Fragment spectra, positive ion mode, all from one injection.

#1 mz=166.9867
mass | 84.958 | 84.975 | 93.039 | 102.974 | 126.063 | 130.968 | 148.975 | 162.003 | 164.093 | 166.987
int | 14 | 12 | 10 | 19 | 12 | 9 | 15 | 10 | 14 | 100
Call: Likely inorganic or metal-containing ion. A better scan would help confirm this. Elutes at 1.5 min.

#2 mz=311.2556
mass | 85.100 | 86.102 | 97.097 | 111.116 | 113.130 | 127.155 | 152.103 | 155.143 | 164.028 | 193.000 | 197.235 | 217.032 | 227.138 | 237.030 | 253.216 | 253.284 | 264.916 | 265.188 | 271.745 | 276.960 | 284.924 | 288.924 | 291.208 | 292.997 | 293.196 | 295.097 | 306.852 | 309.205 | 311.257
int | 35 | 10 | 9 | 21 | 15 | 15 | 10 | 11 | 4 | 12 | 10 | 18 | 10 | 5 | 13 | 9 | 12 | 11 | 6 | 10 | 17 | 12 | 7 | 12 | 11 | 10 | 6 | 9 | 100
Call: Low-mass fragments fit 111.116 C8H15+, 85.100 C6H13+. Formula: undetermined. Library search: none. Elutes at 1.5 min.

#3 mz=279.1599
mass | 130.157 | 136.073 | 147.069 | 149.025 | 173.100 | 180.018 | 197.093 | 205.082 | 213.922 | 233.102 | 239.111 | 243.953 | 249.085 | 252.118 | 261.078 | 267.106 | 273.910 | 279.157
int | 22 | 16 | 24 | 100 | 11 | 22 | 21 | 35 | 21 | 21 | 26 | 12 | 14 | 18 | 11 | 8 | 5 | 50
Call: Tentative composition C16H23O4+. Much of the strong signal is not assigned to this ion. Elutes at 1.5 min.

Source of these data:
Instrument: maXis
Run type: blank
Method: C18 reverse phase, ESI positive, maXis
Study: Shiseido skin samples
MassIVE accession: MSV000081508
